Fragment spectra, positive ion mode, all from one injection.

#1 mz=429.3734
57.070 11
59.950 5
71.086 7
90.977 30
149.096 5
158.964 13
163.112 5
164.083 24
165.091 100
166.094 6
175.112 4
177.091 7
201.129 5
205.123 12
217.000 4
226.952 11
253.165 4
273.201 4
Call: Likely formula C29H48O2 ([M+H]+, ion C29H49O2+). Likely class: Prenol lipids. Elutes at 6.5 min.
Ranked candidates: 0.13 Cc1c(C)c2c(c(C)c1O)CCC(C)(C=CCC(C)CCCC(C)CCCC(C)C)O2 as [M+H]+; 0.07 Cc1c(C)c2c(c(C)c1O)CCC(C)(CCCC(C)CCCC(C)CCCC(C)(C)O)O2 as [M+H-H2O]+; 0.04 13-hydroxy-alpha-tocopherol, Cc1c(C)c2c(c(C)c1O)CCC(C)(CCCC(C)CCCC(C)CCCC(C)CO)O2 as [M+H-H2O]+; 0.76 something else
Annotated peaks: 57.070 = C4H9+; 71.086 = C5H11+; 149.096 = C10H13O+; 163.112 = C11H15O+; 164.083 = C10H12O2+•; 165.091 = C10H13O2+; 175.112 = C12H15O+; 177.091 = C11H13O2+; 201.129 = C14H17O+; 205.123 = C13H17O2+

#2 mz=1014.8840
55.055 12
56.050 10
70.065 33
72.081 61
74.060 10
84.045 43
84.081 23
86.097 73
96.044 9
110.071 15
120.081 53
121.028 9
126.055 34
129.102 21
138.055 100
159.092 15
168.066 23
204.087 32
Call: Small ions: 168.066 C8H10NO3+, 159.092 C10H11N2+, 138.055 C7H8NO2+, 129.102 C6H13N2O+, 126.055 C6H8NO2+, 120.081 C8H10N+, 110.071 C5H8N3+, 96.044 C5H6NO+, 86.097 C5H12N+, 84.081 C5H10N+, 84.045 C4H6NO+, 74.060 C3H8NO+, 72.081 C4H10N+, 70.065 C4H8N+, 55.055 C4H7+. Formula: undetermined. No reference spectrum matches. Elutes at 4.1 min.

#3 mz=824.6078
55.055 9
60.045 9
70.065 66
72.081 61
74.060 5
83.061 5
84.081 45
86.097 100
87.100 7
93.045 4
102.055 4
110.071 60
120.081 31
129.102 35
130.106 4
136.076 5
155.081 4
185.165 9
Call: Small ions: 136.076 C8H10NO+, 129.102 C6H13N2O+, 120.081 C8H10N+, 110.071 C5H8N3+, 86.097 C5H12N+, 84.081 C5H10N+, 74.060 C3H8NO+, 72.081 C4H10N+, 70.065 C4H8N+, 60.045 C2H6NO+. Formula: undetermined. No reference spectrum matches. Elutes at 3.6 min.

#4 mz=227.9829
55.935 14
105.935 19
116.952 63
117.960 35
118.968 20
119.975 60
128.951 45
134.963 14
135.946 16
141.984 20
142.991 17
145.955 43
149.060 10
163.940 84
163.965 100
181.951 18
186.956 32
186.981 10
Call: Likely inorganic or metal-containing ion. Elutes at 3.8 min.

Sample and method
Organism: Mus musculus
Acquired on: Q Exactive
Preparation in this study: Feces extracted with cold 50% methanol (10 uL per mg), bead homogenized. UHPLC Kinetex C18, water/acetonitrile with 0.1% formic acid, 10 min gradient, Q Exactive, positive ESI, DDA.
Method: C18 positive mode DDA Q Exactive
Material: serum
Title: Maternal Infant Mouse Antibiotics
